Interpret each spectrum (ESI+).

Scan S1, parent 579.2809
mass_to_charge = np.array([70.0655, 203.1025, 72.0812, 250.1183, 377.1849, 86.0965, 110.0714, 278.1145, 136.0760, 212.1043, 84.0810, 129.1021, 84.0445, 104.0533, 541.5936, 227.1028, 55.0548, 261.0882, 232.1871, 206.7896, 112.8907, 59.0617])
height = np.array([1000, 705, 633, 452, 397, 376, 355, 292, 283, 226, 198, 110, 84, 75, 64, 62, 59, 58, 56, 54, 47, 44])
Small ions: 136.0760 C8H10NO+, 110.0714 C5H8N3+, 86.0965 C5H12N+, 84.0810 C5H10N+, 84.0445 C4H6NO+, 72.0812 C4H10N+, 70.0655 C4H8N+, 55.0548 C4H7+. Formula: undetermined. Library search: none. RT 119 s.

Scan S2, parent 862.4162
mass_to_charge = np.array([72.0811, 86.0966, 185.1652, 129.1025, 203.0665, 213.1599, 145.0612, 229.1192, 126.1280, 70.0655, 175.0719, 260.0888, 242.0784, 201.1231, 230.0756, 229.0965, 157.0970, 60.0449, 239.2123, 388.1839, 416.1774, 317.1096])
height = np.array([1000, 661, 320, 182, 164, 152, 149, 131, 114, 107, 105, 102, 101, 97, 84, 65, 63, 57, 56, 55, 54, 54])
Small ions: 145.0612 C5H9N2O3+, 126.1280 C8H16N+, 86.0966 C5H12N+, 72.0811 C4H10N+, 70.0655 C4H8N+, 60.0449 C2H6NO+. Formula: undetermined. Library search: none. RT 137 s.

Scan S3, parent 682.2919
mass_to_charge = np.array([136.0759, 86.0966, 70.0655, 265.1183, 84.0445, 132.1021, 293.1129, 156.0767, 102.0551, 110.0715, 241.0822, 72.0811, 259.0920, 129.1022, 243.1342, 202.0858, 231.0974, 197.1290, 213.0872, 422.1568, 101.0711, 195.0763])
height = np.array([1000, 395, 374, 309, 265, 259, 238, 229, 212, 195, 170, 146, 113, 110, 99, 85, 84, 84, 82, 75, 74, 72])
Best ion formula, uncertain: C30H44N5O13+. RT 148 s.
Chance of each structure for C30H43N5O13 [M+H]+: CCC(C)C(NC(=O)C(CCC(=O)O)NC(=O)C(CCC(=O)O)NC(=O)C(CCC(=O)O)NC(=O)C(N)Cc1ccc(O)cc1)C(=O)O, p=0.20; CCC(C)C(NC(=O)C(CCC(=O)O)NC(=O)C(CCC(=O)O)NC(=O)C(N)Cc1ccc(O)cc1)C(=O)NC(CCC(=O)O)C(=O)O, p=0.07; other, p=0.73
Annotated peaks: 70.0655 = C4H8N+; 72.0811 = C4H10N+; 84.0445 = C4H6NO+; 86.0966 = C5H12N+; 101.0711 = C4H9N2O+; 102.0551 = C4H8NO2+; 110.0715 = C5H8N3+; 132.1021 = C6H14NO2+; 136.0759 = C8H10NO+; 156.0767 = C6H10N3O2+; 195.0763 = C9H11N2O3+; 197.1290 = C10H17N2O2+; 202.0858 = C12H12NO2+; 213.0872 = C9H13N2O4+; 231.0974 = C9H15N2O5+; 241.0822 = C10H13N2O5+; 243.1342 = C11H19N2O4+; 259.0920 = C10H15N2O6+; 265.1183 = C13H17N2O4+; 293.1129 = C14H17N2O5+; 422.1568 = C19H24N3O8+

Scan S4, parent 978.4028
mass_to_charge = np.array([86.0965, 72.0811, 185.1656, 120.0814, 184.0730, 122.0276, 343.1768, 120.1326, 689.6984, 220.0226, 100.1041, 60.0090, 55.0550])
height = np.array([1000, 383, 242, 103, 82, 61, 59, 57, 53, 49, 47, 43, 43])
Small ions: 120.0814 C8H10N+, 86.0965 C5H12N+, 72.0811 C4H10N+. Formula: undetermined. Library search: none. RT 160 s.

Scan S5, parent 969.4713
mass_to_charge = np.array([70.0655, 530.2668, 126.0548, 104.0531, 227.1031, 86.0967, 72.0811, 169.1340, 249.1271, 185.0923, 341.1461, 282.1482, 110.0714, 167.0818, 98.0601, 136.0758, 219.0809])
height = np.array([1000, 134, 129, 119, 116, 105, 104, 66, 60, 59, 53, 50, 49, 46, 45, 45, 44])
Small ions: 169.1340 C9H17N2O+, 86.0967 C5H12N+, 72.0811 C4H10N+, 70.0655 C4H8N+. Formula: undetermined. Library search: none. RT 167 s.

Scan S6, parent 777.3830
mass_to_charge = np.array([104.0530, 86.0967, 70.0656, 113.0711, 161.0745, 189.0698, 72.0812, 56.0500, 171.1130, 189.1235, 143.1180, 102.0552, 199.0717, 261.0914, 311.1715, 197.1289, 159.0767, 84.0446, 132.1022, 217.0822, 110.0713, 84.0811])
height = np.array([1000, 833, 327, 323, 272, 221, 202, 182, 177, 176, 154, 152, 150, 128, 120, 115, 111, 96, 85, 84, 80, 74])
Small ions: 171.1130 C8H15N2O2+, 159.0767 C6H11N2O3+, 143.1180 C7H15N2O+, 132.1022 C6H14NO2+, 113.0711 C5H9N2O+, 110.0713 C5H8N3+, 102.0552 C4H8NO2+, 86.0967 C5H12N+, 84.0811 C5H10N+, 84.0446 C4H6NO+, 72.0812 C4H10N+, 70.0656 C4H8N+, 56.0500 C3H6N+. Formula: undetermined. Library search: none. RT 176 s.

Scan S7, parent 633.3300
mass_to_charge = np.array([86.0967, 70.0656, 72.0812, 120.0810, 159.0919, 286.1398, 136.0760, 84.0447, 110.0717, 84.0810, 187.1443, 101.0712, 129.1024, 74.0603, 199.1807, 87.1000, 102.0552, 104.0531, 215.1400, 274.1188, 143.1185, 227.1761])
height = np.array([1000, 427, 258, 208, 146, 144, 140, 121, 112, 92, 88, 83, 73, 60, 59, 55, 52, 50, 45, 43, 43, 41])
Small ions: 159.0919 C10H11N2+, 136.0760 C8H10NO+, 120.0810 C8H10N+, 110.0717 C5H8N3+, 102.0552 C4H8NO2+, 101.0712 C4H9N2O+, 86.0967 C5H12N+, 84.0810 C5H10N+, 84.0447 C4H6NO+, 74.0603 C3H8NO+, 72.0812 C4H10N+, 70.0656 C4H8N+. Ranked ion formulas (unconfirmed): C23H49N6O14+ (94% of fragment height). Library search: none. RT 199 s.

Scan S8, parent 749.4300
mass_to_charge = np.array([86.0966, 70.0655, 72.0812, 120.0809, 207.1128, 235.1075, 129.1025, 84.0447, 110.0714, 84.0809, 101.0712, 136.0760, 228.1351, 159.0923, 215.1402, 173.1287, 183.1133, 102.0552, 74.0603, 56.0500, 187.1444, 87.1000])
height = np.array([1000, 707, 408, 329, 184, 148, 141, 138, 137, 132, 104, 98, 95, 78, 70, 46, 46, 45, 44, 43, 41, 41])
Small ions: 159.0923 C10H11N2+, 136.0760 C8H10NO+, 120.0809 C8H10N+, 110.0714 C5H8N3+, 101.0712 C4H9N2O+, 86.0966 C5H12N+, 84.0809 C5H10N+, 84.0447 C4H6NO+, 72.0812 C4H10N+, 70.0655 C4H8N+. Ranked ion formulas (unconfirmed): C33H61N6O13+ (100% of fragment height). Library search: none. RT 213 s.

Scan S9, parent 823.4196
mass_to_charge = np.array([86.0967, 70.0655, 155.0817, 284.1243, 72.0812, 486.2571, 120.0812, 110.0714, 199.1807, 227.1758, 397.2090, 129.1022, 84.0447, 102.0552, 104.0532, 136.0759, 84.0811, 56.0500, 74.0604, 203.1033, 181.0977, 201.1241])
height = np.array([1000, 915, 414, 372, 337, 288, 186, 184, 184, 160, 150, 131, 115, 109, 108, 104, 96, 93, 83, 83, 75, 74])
Small ions: 155.0817 C7H11N2O2+, 136.0759 C8H10NO+, 120.0812 C8H10N+, 110.0714 C5H8N3+, 102.0552 C4H8NO2+, 86.0967 C5H12N+, 84.0811 C5H10N+, 84.0447 C4H6NO+, 74.0604 C3H8NO+, 72.0812 C4H10N+, 70.0655 C4H8N+, 56.0500 C3H6N+. Formula: undetermined. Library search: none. RT 219 s.

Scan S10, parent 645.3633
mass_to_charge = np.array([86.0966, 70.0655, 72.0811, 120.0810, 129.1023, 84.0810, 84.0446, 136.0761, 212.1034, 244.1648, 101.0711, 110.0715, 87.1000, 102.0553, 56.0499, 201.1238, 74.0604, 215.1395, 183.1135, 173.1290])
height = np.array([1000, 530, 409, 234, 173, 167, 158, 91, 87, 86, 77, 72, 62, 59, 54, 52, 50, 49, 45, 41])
Small ions: 136.0761 C8H10NO+, 120.0810 C8H10N+, 110.0715 C5H8N3+, 102.0553 C4H8NO2+, 101.0711 C4H9N2O+, 86.0966 C5H12N+, 84.0810 C5H10N+, 84.0446 C4H6NO+, 72.0811 C4H10N+, 70.0655 C4H8N+, 56.0499 C3H6N+. Formula: undetermined. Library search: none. RT 232 s.

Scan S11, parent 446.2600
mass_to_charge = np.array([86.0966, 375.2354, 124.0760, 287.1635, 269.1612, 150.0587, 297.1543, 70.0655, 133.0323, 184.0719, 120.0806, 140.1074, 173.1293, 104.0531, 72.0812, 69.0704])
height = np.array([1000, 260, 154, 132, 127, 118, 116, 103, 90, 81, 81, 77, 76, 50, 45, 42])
Ion C19H36N5O7+, likely [M+H]+ of C19H35N5O7; structure open. Class: Polypeptides. RT 239 s.
Annotated peaks: 69.0704 = C5H9+; 70.0655 = C4H8N+; 72.0812 = C4H10N+; 86.0966 = C5H12N+; 120.0806 = C8H10N+; 124.0760 = C7H10NO+; 140.1074 = C8H14NO+; 173.1293 = C8H17N2O2+; 184.0719 = C7H10N3O3+; 269.1612 = C12H21N4O3+

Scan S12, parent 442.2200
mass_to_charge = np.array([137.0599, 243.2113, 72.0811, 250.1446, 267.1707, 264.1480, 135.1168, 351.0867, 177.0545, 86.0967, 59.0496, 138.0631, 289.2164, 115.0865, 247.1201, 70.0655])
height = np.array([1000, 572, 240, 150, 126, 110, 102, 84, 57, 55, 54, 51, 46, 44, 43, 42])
Small ions: 135.1168 C10H15+, 86.0967 C5H12N+, 72.0811 C4H10N+, 59.0496 C3H7O+. Formula: undetermined. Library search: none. RT 255 s.

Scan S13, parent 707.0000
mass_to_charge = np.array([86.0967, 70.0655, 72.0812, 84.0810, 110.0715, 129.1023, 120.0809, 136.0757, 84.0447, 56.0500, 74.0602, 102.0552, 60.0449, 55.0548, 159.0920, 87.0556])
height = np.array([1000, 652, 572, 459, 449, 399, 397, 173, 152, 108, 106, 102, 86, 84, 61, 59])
Small ions: 159.0920 C10H11N2+, 136.0757 C8H10NO+, 120.0809 C8H10N+, 110.0715 C5H8N3+, 102.0552 C4H8NO2+, 87.0556 C3H7N2O+, 86.0967 C5H12N+, 84.0810 C5H10N+, 84.0447 C4H6NO+, 74.0602 C3H8NO+, 72.0812 C4H10N+, 70.0655 C4H8N+, 60.0449 C2H6NO+, 56.0500 C3H6N+, 55.0548 C4H7+. Formula: undetermined. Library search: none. RT 266 s.

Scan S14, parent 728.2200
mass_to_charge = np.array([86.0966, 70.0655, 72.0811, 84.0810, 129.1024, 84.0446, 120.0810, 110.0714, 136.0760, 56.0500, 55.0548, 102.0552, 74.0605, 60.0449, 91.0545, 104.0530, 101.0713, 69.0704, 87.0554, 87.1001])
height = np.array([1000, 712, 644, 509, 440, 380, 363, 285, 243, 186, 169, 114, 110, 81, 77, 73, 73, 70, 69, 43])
Small ions: 136.0760 C8H10NO+, 120.0810 C8H10N+, 110.0714 C5H8N3+, 102.0552 C4H8NO2+, 101.0713 C4H9N2O+, 91.0545 C7H7+, 87.0554 C3H7N2O+, 86.0966 C5H12N+, 84.0810 C5H10N+, 84.0446 C4H6NO+, 74.0605 C3H8NO+, 72.0811 C4H10N+, 70.0655 C4H8N+, 69.0704 C5H9+, 60.0449 C2H6NO+, 56.0500 C3H6N+, 55.0548 C4H7+. Ranked ion formulas (unconfirmed): C23H42N3O23+ (95% of fragment height). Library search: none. RT 279 s.

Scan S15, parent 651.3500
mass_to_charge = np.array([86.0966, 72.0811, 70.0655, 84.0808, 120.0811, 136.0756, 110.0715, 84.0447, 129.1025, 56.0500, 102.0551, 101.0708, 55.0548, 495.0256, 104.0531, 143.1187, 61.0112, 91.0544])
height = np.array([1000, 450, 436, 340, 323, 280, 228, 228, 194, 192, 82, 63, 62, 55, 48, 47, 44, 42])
Small ions: 120.0811 C8H10N+, 110.0715 C5H8N3+, 102.0551 C4H8NO2+, 101.0708 C4H9N2O+, 86.0966 C5H12N+, 84.0808 C5H10N+, 84.0447 C4H6NO+, 72.0811 C4H10N+, 70.0655 C4H8N+, 56.0500 C3H6N+, 55.0548 C4H7+. Formula: undetermined. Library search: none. RT 312 s.

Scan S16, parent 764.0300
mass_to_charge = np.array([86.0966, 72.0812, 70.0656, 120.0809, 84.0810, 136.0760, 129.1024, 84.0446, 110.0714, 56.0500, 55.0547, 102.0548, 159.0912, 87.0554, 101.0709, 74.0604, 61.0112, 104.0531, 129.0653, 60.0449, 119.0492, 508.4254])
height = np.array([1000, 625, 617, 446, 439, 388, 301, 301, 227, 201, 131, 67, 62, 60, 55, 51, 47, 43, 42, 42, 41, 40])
Small ions: 136.0760 C8H10NO+, 120.0809 C8H10N+, 110.0714 C5H8N3+, 102.0548 C4H8NO2+, 101.0709 C4H9N2O+, 87.0554 C3H7N2O+, 86.0966 C5H12N+, 84.0810 C5H10N+, 84.0446 C4H6NO+, 74.0604 C3H8NO+, 72.0812 C4H10N+, 70.0656 C4H8N+, 56.0500 C3H6N+, 55.0547 C4H7+. Formula: undetermined. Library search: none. RT 320 s.

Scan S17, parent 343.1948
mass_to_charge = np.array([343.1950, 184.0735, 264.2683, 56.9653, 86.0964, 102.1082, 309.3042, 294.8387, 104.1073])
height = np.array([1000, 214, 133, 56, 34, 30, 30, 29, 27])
Small ions: 104.1073 C5H14NO+, 86.0964 C5H12N+. Formula: undetermined. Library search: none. RT 357 s.

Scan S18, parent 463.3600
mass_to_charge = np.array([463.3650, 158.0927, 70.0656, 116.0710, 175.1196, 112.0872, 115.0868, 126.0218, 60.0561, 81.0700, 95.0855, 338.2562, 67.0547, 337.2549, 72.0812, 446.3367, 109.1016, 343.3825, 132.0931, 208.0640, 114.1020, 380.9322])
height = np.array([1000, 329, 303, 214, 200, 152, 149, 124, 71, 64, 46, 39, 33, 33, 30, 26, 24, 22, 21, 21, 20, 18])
Small ions: 158.0927 C6H12N3O2+, 116.0710 C5H10NO2+, 115.0868 C5H11N2O+, 112.0872 C5H10N3+, 109.1016 C8H13+, 95.0855 C7H11+, 81.0700 C6H9+, 72.0812 C4H10N+, 70.0656 C4H8N+, 67.0547 C5H7+. Formula: undetermined. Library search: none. RT 362 s.

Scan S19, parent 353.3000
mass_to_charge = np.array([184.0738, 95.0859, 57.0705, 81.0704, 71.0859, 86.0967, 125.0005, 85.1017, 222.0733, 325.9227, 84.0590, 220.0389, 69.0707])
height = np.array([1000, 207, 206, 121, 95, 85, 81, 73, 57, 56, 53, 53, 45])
Small ions: 95.0859 C7H11+, 86.0967 C5H12N+, 85.1017 C6H13+, 81.0704 C6H9+, 71.0859 C5H11+, 57.0705 C4H9+. Formula: undetermined. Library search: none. RT 470 s.

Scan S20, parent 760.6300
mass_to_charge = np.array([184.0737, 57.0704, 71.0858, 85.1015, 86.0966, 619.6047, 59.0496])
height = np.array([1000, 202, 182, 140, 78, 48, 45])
Small ions: 86.0966 C5H12N+, 85.1015 C6H13+, 71.0858 C5H11+, 57.0704 C4H9+. Formula: undetermined. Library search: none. RT 474 s.

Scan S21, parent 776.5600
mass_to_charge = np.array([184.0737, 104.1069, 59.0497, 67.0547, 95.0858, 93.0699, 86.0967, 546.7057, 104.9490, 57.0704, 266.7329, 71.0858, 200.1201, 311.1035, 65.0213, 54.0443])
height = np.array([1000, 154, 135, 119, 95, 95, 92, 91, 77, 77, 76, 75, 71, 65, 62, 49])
Best ion formula, uncertain: C45H79NO7P+. RT 526 s.
Annotated peaks: 57.0704 = C4H9+; 59.0497 = C3H7O+; 67.0547 = C5H7+; 71.0858 = C5H11+; 86.0967 = C5H12N+; 93.0699 = C7H9+; 95.0858 = C7H11+; 104.1069 = C5H14NO+; 184.0737 = C5H15NO4P+; 311.1035 = C15H20O5P+

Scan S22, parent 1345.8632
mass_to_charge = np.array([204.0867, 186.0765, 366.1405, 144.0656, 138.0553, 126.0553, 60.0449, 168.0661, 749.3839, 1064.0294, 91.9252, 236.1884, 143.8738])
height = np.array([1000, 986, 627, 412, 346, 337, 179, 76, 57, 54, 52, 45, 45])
Small ions: 168.0661 C8H10NO3+, 144.0656 C6H10NO3+, 138.0553 C7H8NO2+, 126.0553 C6H8NO2+, 60.0449 C2H6NO+. Formula: undetermined. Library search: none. RT 526 s.

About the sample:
Species: Mus musculus
Acquired on: Q Exactive
Material: colon
Extract: methanol-water (1:1)
Method: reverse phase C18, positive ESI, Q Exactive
Study: ABX 3D Mouse Plates 1-16
Keywords: 3DMouse
